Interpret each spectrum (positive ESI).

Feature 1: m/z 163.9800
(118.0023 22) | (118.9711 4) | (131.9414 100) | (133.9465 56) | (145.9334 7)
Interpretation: Reads as inorganic or metal-containing ion. This scan alone may not settle the call. Retention time: 82 s.

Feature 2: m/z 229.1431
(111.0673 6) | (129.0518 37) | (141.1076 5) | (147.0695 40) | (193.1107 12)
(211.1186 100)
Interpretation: The ion is C12H21O4+. This scan alone may not settle the call. Some main peaks are unassigned, so the spectrum may be mixed. Retention time: 82 s.

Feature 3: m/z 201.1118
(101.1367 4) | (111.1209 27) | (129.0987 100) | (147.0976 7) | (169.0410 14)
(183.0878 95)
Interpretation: Tentative composition C10H17O4+. This scan alone may not settle the call. Some main peaks are unassigned, so the spectrum may be mixed. Retention time: 82 s.

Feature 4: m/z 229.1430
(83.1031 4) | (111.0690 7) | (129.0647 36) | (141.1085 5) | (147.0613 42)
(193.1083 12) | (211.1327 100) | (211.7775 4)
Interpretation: Mass differences fit H2O to 211.1327. Tentative composition C12H21O4+. This scan alone may not settle the call. Retention time: 83 s.

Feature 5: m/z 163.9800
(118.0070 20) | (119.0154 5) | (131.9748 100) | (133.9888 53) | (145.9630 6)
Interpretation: Reads as inorganic or metal-containing ion. This scan alone may not settle the call. Retention time: 84 s.

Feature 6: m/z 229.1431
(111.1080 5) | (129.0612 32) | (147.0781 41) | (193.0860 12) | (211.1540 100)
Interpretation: Tentative composition C12H21O4+. This scan alone may not settle the call. Some main peaks are unassigned, so the spectrum may be mixed. Retention time: 84 s.

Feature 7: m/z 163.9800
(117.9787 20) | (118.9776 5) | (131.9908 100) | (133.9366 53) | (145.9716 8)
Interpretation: Reads as inorganic or metal-containing ion. Retention time: 85 s.

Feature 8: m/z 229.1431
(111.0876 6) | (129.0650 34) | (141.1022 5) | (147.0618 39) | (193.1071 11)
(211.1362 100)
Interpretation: The ion is C12H21O4+. This scan alone may not settle the call. Retention time: 85 s.

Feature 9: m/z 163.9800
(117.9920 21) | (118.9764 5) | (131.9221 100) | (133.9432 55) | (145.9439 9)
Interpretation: Reads as inorganic or metal-containing ion. This scan alone may not settle the call. Retention time: 86 s.

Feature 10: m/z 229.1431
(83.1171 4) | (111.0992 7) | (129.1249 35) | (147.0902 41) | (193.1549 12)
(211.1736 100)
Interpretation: Tentative composition C12H21O4+. This scan alone may not settle the call. Some main peaks are unassigned, so the spectrum may be mixed. Retention time: 86 s.

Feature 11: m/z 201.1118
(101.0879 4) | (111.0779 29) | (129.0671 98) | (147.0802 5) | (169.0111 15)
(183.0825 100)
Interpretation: Tentative composition C10H17O4+. The call may need more than this one scan. Some main peaks are unassigned, so the spectrum may be mixed. Retention time: 87 s.

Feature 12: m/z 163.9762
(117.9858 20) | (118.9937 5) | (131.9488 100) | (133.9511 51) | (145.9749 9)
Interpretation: Reads as inorganic or metal-containing ion. Retention time: 87 s.

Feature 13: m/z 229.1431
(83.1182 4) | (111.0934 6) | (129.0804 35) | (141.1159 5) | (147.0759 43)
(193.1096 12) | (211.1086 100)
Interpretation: Tentative composition C12H21O4+. This scan alone may not settle the call. Some main peaks are unassigned, so the spectrum may be mixed. Retention time: 88 s.

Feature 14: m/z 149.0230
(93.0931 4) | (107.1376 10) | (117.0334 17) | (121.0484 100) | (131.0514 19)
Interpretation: Tentative composition C8H5O3+. This scan alone may not settle the call. Some main peaks are unassigned, so the spectrum may be mixed. Retention time: 88 s.

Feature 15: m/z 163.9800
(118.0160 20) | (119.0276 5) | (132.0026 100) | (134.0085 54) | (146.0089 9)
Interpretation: Reads as inorganic or metal-containing ion. This scan alone may not settle the call. Retention time: 88 s.

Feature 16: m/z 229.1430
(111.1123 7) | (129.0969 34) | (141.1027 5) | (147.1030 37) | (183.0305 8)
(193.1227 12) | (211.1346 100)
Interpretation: Mass differences fit 2 H2O to 193.1227. Tentative composition C12H21O4+. This scan alone may not settle the call. Retention time: 89 s.

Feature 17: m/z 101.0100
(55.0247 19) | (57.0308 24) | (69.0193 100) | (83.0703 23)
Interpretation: Reads as inorganic or metal-containing ion. This scan alone may not settle the call. Retention time: 91 s.

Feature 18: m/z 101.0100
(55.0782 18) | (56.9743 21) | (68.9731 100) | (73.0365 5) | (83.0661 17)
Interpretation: Reads as inorganic or metal-containing ion. This scan alone may not settle the call. Retention time: 92 s.

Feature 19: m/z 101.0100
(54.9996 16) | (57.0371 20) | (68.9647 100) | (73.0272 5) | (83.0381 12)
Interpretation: Reads as inorganic or metal-containing ion. This scan alone may not settle the call. Retention time: 93 s.

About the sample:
Sample origin: Homo sapiens
Instrument: LTQ Orbitrap Velos (Thermo Scientific)
Run details: material: maternal plasma
Data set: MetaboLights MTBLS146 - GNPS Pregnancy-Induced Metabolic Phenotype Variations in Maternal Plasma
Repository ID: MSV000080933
